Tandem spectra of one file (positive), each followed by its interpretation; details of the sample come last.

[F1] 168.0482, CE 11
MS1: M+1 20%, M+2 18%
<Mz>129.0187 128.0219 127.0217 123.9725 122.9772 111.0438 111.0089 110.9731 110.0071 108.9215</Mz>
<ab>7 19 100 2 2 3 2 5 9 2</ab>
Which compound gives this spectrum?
Reads as magnesium adduct ion (MgC4H8N4O2+). (p = 0.51). Eluted at 1.0 min.

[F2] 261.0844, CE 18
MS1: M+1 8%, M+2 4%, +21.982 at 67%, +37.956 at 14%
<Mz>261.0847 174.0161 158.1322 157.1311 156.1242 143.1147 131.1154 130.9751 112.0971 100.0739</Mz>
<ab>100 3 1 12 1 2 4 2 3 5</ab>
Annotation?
Ion formula probably C8H18N2NaO4S+. Another ion of the same compound would help confirm this. Eluted at 1.2 min.

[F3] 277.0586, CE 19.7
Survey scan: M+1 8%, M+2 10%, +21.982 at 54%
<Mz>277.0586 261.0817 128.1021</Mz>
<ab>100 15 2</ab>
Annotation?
Ion formula probably C8H18KN2O4S+. Another ion of the same compound would help confirm this. Eluted at 1.2 min.

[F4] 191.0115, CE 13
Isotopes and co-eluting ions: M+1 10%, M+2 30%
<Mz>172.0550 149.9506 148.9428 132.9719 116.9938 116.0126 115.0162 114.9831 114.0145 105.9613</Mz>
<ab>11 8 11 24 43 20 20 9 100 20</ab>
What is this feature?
Likely inorganic or metal-containing ion. A better scan would help confirm this. (p = 0.78). Eluted at 1.0 min.

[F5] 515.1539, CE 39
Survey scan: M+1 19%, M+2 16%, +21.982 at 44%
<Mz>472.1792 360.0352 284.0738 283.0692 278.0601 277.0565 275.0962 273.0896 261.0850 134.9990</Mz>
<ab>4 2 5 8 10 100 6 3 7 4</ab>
<assignment>"" "" "C13H18NO2S2+" "" "" "" "" "" "" ""</assignment>
Best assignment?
Ion formula probably C16H36KN4O8S2+. Another ion of the same compound would help confirm this. (p = 0.72). Eluted at 1.2 min.

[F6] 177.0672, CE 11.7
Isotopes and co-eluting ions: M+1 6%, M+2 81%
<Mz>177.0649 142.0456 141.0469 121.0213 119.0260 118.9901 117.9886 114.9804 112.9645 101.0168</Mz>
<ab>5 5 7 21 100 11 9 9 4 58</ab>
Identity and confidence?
Ranked ion formulas (unconfirmed): C6H13N2O2S+ 0.31. Eluted at 0.3 min.

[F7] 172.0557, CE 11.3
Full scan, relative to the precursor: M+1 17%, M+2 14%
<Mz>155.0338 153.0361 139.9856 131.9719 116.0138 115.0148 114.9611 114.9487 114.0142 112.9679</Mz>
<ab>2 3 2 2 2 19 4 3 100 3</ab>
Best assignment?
Reads as magnesium adduct ion (MgC5H9N4Na+). (p = 0.55). Eluted at 1.0 min.

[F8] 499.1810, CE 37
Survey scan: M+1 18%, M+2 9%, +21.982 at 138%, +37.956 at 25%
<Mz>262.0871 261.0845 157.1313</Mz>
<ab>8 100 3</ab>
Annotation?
Ion formula probably C16H36N4NaO8S2+. (p = 0.89). Eluted at 1.2 min.

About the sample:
Sample origin: Homo sapiens
Instrument: Agilent 6550 QTOF
Material: follicular fluid
Method: RPLC positive mode
This injection: sample source: Follicular fluid; fertility status: Control
Study: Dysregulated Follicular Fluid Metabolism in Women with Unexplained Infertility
